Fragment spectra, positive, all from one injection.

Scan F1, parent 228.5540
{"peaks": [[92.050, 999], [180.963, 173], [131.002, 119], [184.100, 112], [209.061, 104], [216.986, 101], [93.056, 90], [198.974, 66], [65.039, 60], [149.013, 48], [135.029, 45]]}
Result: Not annotated. Elutes at 17.7 min.

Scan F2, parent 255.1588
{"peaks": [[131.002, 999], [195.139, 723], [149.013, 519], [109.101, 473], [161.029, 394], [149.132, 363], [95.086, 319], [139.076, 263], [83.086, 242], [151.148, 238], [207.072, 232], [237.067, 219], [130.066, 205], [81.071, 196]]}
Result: Tentative composition C14H23O4+. Elutes at 17.8 min.

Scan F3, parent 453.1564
{"peaks": [[453.157, 999, "C26H21N4O4+ (precursor)"], [282.125, 899, "C16H16N3O2+"], [308.104, 343, "C17H14N3O3+"], [283.128, 168], [144.045, 153, "C9H6NO+"], [425.162, 112, "C25H21N4O3+"], [309.106, 56], [188.070, 45, "C11H10NO2+"], [226.217, 44], [336.099, 43, "C18H14N3O4+"], [292.108, 40, "C17H14N3O2+"]]}
Result: Tentative composition C26H21N4O4+. Estimated probability 0.51. Elutes at 17.8 min.

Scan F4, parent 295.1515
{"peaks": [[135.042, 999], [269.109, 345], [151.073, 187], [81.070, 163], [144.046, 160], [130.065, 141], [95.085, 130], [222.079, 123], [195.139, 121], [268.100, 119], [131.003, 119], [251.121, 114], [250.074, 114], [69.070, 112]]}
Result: Low-mass fragments fit 130.065 C9H8N+, 95.085 C7H11+, 81.070 C6H9+, 69.070 C5H9+. Elutes at 17.8 min.

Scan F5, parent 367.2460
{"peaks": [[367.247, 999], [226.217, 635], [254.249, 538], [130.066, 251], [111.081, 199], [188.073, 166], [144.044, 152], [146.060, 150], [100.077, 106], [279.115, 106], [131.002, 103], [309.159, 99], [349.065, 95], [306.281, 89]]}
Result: Low-mass fragments fit 130.066 C9H8N+, 111.081 C7H11O+. Possible markers: 130.066 (indole methylene). Elutes at 17.9 min.

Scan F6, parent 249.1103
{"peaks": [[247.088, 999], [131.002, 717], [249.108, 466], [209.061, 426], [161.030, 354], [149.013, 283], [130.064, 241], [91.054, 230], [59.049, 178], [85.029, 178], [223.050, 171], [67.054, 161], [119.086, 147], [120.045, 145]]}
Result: Low-mass fragments fit 119.086 C9H11+, 91.054 C7H7+, 85.029 C4H5O2+, 67.054 C5H7+, 59.049 C3H7O+. Possible markers: 91.054 (benzyl or tropylium). Elutes at 17.9 min.

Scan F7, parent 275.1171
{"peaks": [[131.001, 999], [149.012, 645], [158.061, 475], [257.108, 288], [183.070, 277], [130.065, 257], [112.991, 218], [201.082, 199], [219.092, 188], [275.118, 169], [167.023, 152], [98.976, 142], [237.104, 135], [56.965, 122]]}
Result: Likely calcium adduct ion: CaC12H22NO2Na+. Estimated probability 0.61. Elutes at 18.2 min.

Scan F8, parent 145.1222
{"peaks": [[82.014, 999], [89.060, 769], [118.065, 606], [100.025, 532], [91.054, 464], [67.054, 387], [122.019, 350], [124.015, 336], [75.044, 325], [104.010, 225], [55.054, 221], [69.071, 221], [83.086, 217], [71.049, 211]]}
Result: C8H17O2+; most likely C8H16O2 as [M+H]+. No structure assigned. Some main peaks are unassigned, so the spectrum may be mixed. Elutes at 18.2 min.

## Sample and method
Acquired on: maXis
Preparation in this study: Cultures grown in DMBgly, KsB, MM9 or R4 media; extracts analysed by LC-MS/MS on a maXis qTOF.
Sample: medium: DMBgly; run type: medium control
Project: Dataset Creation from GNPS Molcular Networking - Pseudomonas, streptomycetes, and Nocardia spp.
